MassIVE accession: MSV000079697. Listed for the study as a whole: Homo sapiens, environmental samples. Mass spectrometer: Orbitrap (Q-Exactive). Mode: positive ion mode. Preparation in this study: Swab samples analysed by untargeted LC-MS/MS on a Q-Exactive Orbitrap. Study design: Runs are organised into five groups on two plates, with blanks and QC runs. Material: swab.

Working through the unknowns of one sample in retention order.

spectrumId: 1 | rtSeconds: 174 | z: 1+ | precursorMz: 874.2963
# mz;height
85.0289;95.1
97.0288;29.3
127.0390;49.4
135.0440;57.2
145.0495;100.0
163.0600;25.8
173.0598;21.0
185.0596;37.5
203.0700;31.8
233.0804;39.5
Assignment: Tentatively OCC1OC(OCC2OC(Oc3cc4c(cc3C3OCC5C(c6ccc7c(c6)OCO7)OCC35)OCO4)C(OC3OC(CO)C(O)C(O)C3O)C(O)C2O)C(O)C(O)C1O or a related isomer (C38H48O22, [M+NH4]+).
Possible structures for C38H48O22 [M+NH4]+ (probability): OCC1OC(OCC2OC(Oc3cc4c(cc3C3OCC5C(c6ccc7c(c6)OCO7)OCC35)OCO4)C(OC3OC(CO)C(O)C(O)C3O)C(O)C2O)C(O)C(O)C1O 24% | OCC1OC(OCC2OC(Oc3cc4c(cc3C3OCC5C(c6ccc7c(c6)OCO7)OCC35)OCO4)C(O)C(OC3OC(CO)C(O)C(O)C3O)C2O)C(O)C(O)C1O 12% | OCC1OC(OCC2OC(OCC3OC(Oc4cc5c(cc4C4OCC6C(c7ccc8c(c7)OCO8)OCC46)OCO5)C(O)C(O)C3O)C(O)C(O)C2O)C(O)C(O)C1O 11% | OCC1OC(OCC2OC(Oc3cc(C4OCC5C(c6ccc7c(c6)OCO7)OCC45)cc4c3OCO4)C(OC3OC(CO)C(O)C(O)C3O)C(O)C2O)C(O)C(O)C1O 5% | something else 48%
Peak assignments: 85.0289 C4H5O2+ | 97.0288 C5H5O2+ | 127.0390 C6H7O3+ | 135.0440 C8H7O2+ | 145.0495 C6H9O4+ | 163.0600 C6H11O5+ | 173.0598 C11H9O2+ | 185.0596 C12H9O2+ | 203.0700 C12H11O3+ | 233.0804 C13H13O4+

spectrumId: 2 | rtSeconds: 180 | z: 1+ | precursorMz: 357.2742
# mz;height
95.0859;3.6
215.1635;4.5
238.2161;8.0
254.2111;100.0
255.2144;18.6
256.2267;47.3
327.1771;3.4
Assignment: Formula candidates: C19H37N2O4+ (score 0.47, explains 84%). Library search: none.

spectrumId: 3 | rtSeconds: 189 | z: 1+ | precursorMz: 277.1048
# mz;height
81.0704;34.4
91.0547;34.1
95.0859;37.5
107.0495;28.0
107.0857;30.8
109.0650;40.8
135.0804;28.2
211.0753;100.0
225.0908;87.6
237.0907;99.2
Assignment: Small ions: 135.0804 C9H11O+, 109.0650 C7H9O+, 107.0857 C8H11+, 107.0495 C7H7O+, 95.0859 C7H11+, 91.0547 C7H7+, 81.0704 C6H9+. Often a marker: 91.0547 (benzyl or tropylium); isomers are possible. No confident formula. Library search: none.
